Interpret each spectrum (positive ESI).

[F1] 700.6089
95.0857; 100 "C7H11+"
57.0704; 85 "C4H9+"
71.0859; 66 "C5H11+"
81.0701; 54 "C6H9+"
495.4416; 44 "C31H59O4+"
85.1014; 44 "C6H13+"
109.1013; 36 "C8H13+"
83.0857; 35 "C6H11+"
69.0703; 34 "C5H9+"
67.0546; 32 "C5H7+"
257.2114; 28 "C15H29O3+"
467.4102; 28 "C29H55O4+"
97.1013; 22 "C7H13+"
153.1275; 21 "C10H17O+"
411.3464; 20 "C25H47O4+"
465.3953; 18
313.2744; 17 "C19H37O3+"
123.1170; 17 "C9H15+"
285.2425; 15 "C17H33O3+"
439.3785; 12 "C27H51O4+"
155.1432; 12 "C10H19O+"
55.0548; 12 "C4H7+"
Interpretation: Best ion formula, uncertain: C41H82NO7+. RT 6.6 min.

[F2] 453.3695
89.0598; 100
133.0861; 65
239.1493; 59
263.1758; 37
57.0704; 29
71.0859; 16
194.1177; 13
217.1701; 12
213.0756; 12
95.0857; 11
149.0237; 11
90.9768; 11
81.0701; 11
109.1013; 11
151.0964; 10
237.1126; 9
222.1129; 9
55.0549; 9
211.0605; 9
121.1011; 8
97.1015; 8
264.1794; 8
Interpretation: Low-mass fragments fit 133.0861 C6H13O3+, 121.1011 C9H13+, 109.1013 C8H13+, 97.1015 C7H13+, 95.0857 C7H11+, 89.0598 C4H9O2+, 81.0701 C6H9+, 71.0859 C5H11+, 57.0704 C4H9+. Possible markers: 133.0861 (polyethylene glycol unit), 89.0598 (polyethylene glycol unit). No confident formula. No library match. RT 6.7 min.

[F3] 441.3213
181.0497; 100 "C9H9O4+"
109.0650; 79 "C7H9O+"
71.0859; 17 "C5H11+"
199.0602; 17 "C9H11O5+"
57.0704; 14 "C4H9+"
153.0548; 13 "C8H9O3+"
182.0531; 11
137.0599; 9 "C8H9O2+"
81.0701; 8 "C6H9+"
79.0545; 7 "C6H7+"
155.0705; 7 "C8H11O3+"
110.0683; 5
Interpretation: Best ion formula, uncertain: C25H45O6+. RT 6.7 min.
Chance of each structure for C25H44O6 [M+H]+: 3,4-bis(2-ethylhexoxycarbonyl)cyclohexane-1-carboxylic acid, CCCCC(CC)COC(=O)C1CCC(C(=O)O)CC1C(=O)OCC(CC)CCCC (0.09); 3,5-bis(2-ethylhexoxycarbonyl)cyclohexane-1-carboxylic acid, CCCCC(CC)COC(=O)C1CC(C(=O)O)CC(C(=O)OCC(CC)CCCC)C1 (0.05); 2,5-bis(2-ethylhexoxycarbonyl)cyclohexane-1-carboxylic acid, CCCCC(CC)COC(=O)C1CCC(C(=O)OCC(CC)CCCC)C(C(=O)O)C1 (0.05); CC(C)CCCCCOC(=O)C1CCC(C(=O)O)CC1C(=O)OCCCCCC(C)C (0.04); 3,4-bis(octoxycarbonyl)cyclohexane-1-carboxylic acid, CCCCCCCCOC(=O)C1CCC(C(=O)O)CC1C(=O)OCCCCCCCC (0.03); something else (0.74)

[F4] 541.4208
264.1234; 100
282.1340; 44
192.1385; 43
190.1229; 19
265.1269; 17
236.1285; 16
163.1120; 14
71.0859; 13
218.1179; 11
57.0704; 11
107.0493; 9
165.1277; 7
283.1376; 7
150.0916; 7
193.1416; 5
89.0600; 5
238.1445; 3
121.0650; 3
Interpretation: Low-mass fragments fit 165.1277 C11H17O+, 163.1120 C11H15O+, 150.0916 C9H12NO+, 107.0493 C7H7O+, 71.0859 C5H11+, 57.0704 C4H9+. No confident formula. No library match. RT 6.7 min.

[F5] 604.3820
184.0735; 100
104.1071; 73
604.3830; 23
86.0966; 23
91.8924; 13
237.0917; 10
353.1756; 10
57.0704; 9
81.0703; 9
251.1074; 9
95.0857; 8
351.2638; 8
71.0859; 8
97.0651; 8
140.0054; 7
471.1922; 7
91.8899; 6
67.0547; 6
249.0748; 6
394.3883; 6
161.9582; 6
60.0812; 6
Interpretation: Low-mass fragments fit 104.1071 C5H14NO+, 97.0651 C6H9O+, 95.0857 C7H11+, 86.0966 C5H12N+, 81.0703 C6H9+, 71.0859 C5H11+, 67.0547 C5H7+, 60.0812 C3H10N+, 57.0704 C4H9+. Possible markers: 104.1071 (choline). No confident formula. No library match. RT 6.7 min.

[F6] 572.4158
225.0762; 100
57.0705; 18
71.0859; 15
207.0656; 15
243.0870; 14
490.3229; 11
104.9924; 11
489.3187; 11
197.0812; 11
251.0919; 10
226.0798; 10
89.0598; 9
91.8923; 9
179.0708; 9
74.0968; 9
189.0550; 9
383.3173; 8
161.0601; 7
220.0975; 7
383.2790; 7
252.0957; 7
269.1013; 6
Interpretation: Low-mass fragments fit 89.0598 C4H9O2+, 74.0968 C4H12N+, 71.0859 C5H11+, 57.0705 C4H9+. No confident formula. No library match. RT 6.7 min.

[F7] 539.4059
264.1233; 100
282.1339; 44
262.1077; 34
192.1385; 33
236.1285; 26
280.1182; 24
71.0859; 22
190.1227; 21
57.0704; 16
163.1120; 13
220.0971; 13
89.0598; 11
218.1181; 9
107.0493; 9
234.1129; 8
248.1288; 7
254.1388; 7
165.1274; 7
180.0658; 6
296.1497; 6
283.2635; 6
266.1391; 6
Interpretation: Tentative formulas, best first: C30H55N2O6+ (100% of fragment height). If right, neutral C30H51NO6, [M+NH4]+. If C30H55N2O6+: assigned ions: 296.1497 C15H22NO5+, 283.2635 C18H35O2+, 282.1339 C14H20NO5+, 280.1182 C14H18NO5+, 266.1391 C14H20NO4+, 264.1233 C14H18NO4+, 262.1077 C14H16NO4+, 254.1388 C13H20NO4+, 248.1288 C14H18NO3+, 236.1285 C13H18NO3+, 234.1129 C13H16NO3+, 220.0971 C12H14NO3+, 218.1181 C13H16NO2+, 192.1385 C12H18NO+, 190.1227 C12H16NO+, 180.0658 C9H10NO3+, 165.1274 C11H17O+, 163.1120 C11H15O+, 107.0493 C7H7O+, 71.0859 C5H11+, 57.0704 C4H9+. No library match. RT 6.7 min.

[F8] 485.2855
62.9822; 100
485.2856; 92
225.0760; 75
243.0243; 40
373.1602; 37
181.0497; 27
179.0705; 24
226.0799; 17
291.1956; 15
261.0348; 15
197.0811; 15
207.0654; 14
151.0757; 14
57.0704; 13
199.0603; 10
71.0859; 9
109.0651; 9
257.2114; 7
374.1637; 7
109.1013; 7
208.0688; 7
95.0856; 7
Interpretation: Low-mass fragments fit 151.0757 C9H11O2+, 109.1013 C8H13+, 109.0651 C7H9O+, 95.0856 C7H11+, 71.0859 C5H11+, 57.0704 C4H9+. No confident formula. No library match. RT 6.7 min.

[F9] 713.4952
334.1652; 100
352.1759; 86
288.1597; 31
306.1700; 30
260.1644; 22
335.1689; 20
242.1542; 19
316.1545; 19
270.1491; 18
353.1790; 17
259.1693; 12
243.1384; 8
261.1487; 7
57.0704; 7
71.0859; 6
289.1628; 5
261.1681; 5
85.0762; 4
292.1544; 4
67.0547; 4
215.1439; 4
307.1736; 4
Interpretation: Low-mass fragments fit 71.0859 C5H11+, 57.0704 C4H9+. No confident formula. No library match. RT 6.7 min.

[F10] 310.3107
310.3107; 100 "C20H40NO+ precursor"
72.0447; 54 "C3H6NO+"
57.0704; 13 "C4H9+"
128.1071; 13 "C7H14NO+"
114.0915; 12 "C6H12NO+"
69.0703; 11 "C5H9+"
142.1228; 11 "C8H16NO+"
83.0857; 9 "C6H11+"
71.0859; 9 "C5H11+"
97.1013; 8 "C7H13+"
156.1385; 6 "C9H18NO+"
95.0856; 6 "C7H11+"
81.0701; 6 "C6H9+"
90.9768; 5
85.1013; 5 "C6H13+"
109.1014; 5 "C8H13+"
55.0548; 4 "C4H7+"
170.1542; 4 "C10H20NO+"
135.1170; 4 "C10H15+"
228.2322; 3 "C14H30NO+"
111.1169; 3 "C8H15+"
121.1015; 3 "C9H13+"
Interpretation: Likely the lipid FA 18:1 amide of dimethylamine (C20H39NO, [M+H]+). RT 6.7 min.

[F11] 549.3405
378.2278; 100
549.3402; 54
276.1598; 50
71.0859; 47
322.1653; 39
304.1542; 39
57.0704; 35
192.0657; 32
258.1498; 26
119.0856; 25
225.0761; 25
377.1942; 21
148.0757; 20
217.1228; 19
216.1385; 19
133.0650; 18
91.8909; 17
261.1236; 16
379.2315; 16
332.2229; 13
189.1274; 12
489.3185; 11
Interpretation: Best ion formula, uncertain: C29H50NaO8+. A better scan would help confirm this. RT 6.8 min.

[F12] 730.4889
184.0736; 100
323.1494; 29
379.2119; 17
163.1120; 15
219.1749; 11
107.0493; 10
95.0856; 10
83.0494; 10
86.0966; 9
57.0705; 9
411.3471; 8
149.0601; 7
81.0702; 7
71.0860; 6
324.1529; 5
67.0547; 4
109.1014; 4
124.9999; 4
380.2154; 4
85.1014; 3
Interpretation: Tentative formulas, best first: C42H68NO9+ (91% of fragment height). If right, neutral C42H67NO9, [M+H]+. If C42H68NO9+: assigned ions: 411.3471 C25H47O4+, 379.2119 C21H31O6+, 323.1494 C17H23O6+, 219.1749 C15H23O+, 163.1120 C11H15O+, 149.0601 C9H9O2+, 109.1014 C8H13+, 107.0493 C7H7O+, 95.0856 C7H11+, 86.0966 C5H12N+, 83.0494 C5H7O+, 81.0702 C6H9+, 71.0860 C5H11+, 67.0547 C5H7+, 57.0705 C4H9+. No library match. RT 6.8 min.

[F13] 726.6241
95.0856; 100 "C7H11+"
57.0704; 65 "C4H9+"
81.0701; 59 "C6H9+"
71.0859; 49 "C5H11+"
109.1014; 41 "C8H13+"
67.0547; 41 "C5H7+"
83.0858; 40 "C6H11+"
69.0703; 38 "C5H9+"
85.1014; 32 "C6H13+"
346.1655; 31
493.4257; 25 "C31H57O4+"
321.1338; 24
97.1013; 23 "C7H13+"
364.1756; 18
121.1013; 17 "C9H13+"
521.4565; 17 "C33H61O4+"
55.0548; 17 "C4H7+"
339.2899; 16 "C21H39O3+"
257.2112; 14 "C15H29O3+"
107.0857; 14 "C8H11+"
153.1275; 13 "C10H17O+"
123.1172; 13 "C9H15+"
Interpretation: Best ion formula, uncertain: C43H84NO7+. Another ion of the same compound would help confirm this. RT 6.8 min.

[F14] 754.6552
95.0857; 100 "C7H11+"
57.0704; 74 "C4H9+"
81.0701; 73 "C6H9+"
71.0859; 56 "C5H11+"
109.1013; 43 "C8H13+"
67.0547; 39 "C5H7+"
85.1014; 37 "C6H13+"
411.3479; 35 "C25H47O4+"
146.9820; 35
83.0857; 34 "C6H11+"
69.0703; 30 "C5H9+"
439.3784; 24 "C27H51O4+"
97.1013; 23 "C7H13+"
86.0966; 20
123.1169; 20 "C9H15+"
93.0701; 16 "C7H9+"
467.4105; 15 "C29H55O4+"
135.1169; 15 "C10H15+"
155.1435; 15 "C10H19O+"
55.0548; 15 "C4H7+"
121.1012; 14 "C9H13+"
437.3621; 14 "C27H49O4+"
Interpretation: Best ion formula, uncertain: C45H88NO7+. RT 6.8 min.

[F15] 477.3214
255.1018; 100 "C16H15O3+"
309.2791; 59 "C20H37O2+"
211.0755; 58 "C14H11O2+"
310.2824; 24
256.1053; 19
227.1069; 13 "C15H15O2+"
181.1013; 12 "C14H13+"
183.1172; 10 "C14H15+"
90.9767; 7
199.1119; 6 "C14H15O+"
212.0788; 6
209.0963; 6 "C15H13O+"
167.0855; 5 "C13H11+"
329.1750; 5
301.1798; 4 "C19H25O3+"
95.0855; 3
245.1175; 3
Interpretation: Best ion formula, uncertain: C28H45O6+. RT 6.8 min.

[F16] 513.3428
181.0498; 100 "C9H9O4+"
253.0711; 65 "C12H13O6+"
163.0756; 64 "C10H11O2+"
207.0656; 46 "C11H11O4+"
209.0810; 45 "C11H13O4+"
161.0599; 34 "C10H9O2+"
235.0604; 32 "C12H11O5+"
179.0705; 21 "C10H11O3+"
135.0806; 18 "C9H11O+"
225.0760; 17 "C11H13O5+"
181.0862; 14 "C10H13O3+"
153.0550; 13 "C8H9O3+"
263.1281; 12 "C15H19O4+"
133.0650; 12 "C9H9O+"
191.0701; 11 "C11H11O3+"
254.0744; 10
208.0688; 9
189.0547; 9 "C11H9O3+"
109.0651; 8 "C7H9O+"
182.0533; 7
309.1336; 7
89.0599; 6
Interpretation: Ion C28H49O8+, likely [M+H]+ of C28H48O8; structure open. RT 6.8 min.

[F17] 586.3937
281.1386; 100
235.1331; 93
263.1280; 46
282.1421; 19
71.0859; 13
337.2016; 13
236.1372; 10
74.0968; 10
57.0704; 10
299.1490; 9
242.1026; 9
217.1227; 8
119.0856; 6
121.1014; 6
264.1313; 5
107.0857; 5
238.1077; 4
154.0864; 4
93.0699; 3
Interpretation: Low-mass fragments fit 121.1014 C9H13+, 119.0856 C9H11+, 74.0968 C4H12N+, 71.0859 C5H11+, 57.0704 C4H9+. No confident formula. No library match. RT 6.8 min.

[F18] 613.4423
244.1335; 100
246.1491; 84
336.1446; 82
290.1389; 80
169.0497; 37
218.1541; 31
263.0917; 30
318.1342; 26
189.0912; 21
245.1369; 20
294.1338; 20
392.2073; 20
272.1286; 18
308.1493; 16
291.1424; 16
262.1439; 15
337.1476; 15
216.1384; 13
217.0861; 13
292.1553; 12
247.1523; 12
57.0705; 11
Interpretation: Low-mass fragments fit 169.0497 C8H9O4+, 57.0705 C4H9+. Tentative formulas, best first: C33H61N2O8+ (88% of fragment height). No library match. RT 6.8 min.

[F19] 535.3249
535.3248; 100 "C28H48NaO8+ precursor"
57.0705; 37 "C4H9+"
204.1383; 35
276.1231; 24
213.0760; 16 "C10H13O5+"
109.1014; 15 "C8H13+"
121.0649; 14 "C8H9O+"
69.0704; 14 "C5H9+"
119.0858; 12 "C9H11+"
286.1448; 10
180.1017; 9
167.0558; 9 "C5H11O6+"
161.0446; 9 "C6H9O5+"
343.1906; 9
360.2151; 9
143.0341; 9 "C6H7O4+"
327.0597; 8
91.8915; 8
521.1524; 8
77.0059; 8
85.0286; 7 "C4H5O2+"
113.0234; 7 "C5H5O3+"
Interpretation: Ion C28H48NaO8+, likely [M+Na]+ of C28H48O8; structure open. Another ion of the same compound would help confirm this. RT 6.8 min.

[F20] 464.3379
250.1441; 100 "C14H20NO3+"
191.1068; 91 "C12H15O2+"
149.0963; 77 "C10H13O+"
232.1335; 74 "C14H18NO2+"
190.1228; 71 "C12H16NO+"
464.3379; 55 "C27H46NO5+ precursor"
306.2065; 50 "C18H28NO3+"
71.0859; 46 "C5H11+"
57.0704; 38 "C4H9+"
163.1117; 35 "C11H15O+"
278.1386; 24 "C15H20NO4+"
352.2120; 18 "C19H30NO5+"
192.1103; 16
265.1800; 13 "C16H25O3+"
95.0857; 13 "C7H11+"
251.1478; 11
173.0963; 11 "C12H13O+"
208.1337; 11 "C12H18NO2+"
307.2097; 11
121.1014; 10 "C9H13+"
233.1367; 10
145.1009; 9 "C11H13+"
Interpretation: Best ion formula, uncertain: C27H46NO5+. RT 6.8 min.

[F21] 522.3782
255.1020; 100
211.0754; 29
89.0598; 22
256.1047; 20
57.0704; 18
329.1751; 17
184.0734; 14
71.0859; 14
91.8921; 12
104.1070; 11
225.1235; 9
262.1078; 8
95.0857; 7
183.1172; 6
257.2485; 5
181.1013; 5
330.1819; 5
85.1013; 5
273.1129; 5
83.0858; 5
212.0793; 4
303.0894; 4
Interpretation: Low-mass fragments fit 104.1070 C5H14NO+, 95.0857 C7H11+, 89.0598 C4H9O2+, 71.0859 C5H11+, 57.0704 C4H9+. Possible markers: 89.0598 (polyethylene glycol unit). No confident formula. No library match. RT 6.8 min.

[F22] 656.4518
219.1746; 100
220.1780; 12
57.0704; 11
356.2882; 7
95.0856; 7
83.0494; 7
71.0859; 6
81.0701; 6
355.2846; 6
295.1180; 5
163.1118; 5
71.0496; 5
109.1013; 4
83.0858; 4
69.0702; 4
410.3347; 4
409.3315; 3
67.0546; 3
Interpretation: Low-mass fragments fit 95.0856 C7H11+, 83.0494 C5H7O+, 81.0701 C6H9+, 71.0859 C5H11+, 57.0704 C4H9+. No confident formula. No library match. RT 6.8 min.

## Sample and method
Organism: Mus musculus
MS platform: Q Exactive
Preparation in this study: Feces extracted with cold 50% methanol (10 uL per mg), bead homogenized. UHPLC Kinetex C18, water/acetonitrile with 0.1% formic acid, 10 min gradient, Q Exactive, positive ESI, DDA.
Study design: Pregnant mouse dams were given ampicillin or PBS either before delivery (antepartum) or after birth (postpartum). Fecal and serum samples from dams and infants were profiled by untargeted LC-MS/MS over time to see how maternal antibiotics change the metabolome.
Method: C18 positive mode DDA Q Exactive
Dataset: Maternal Infant Mouse Antibiotics
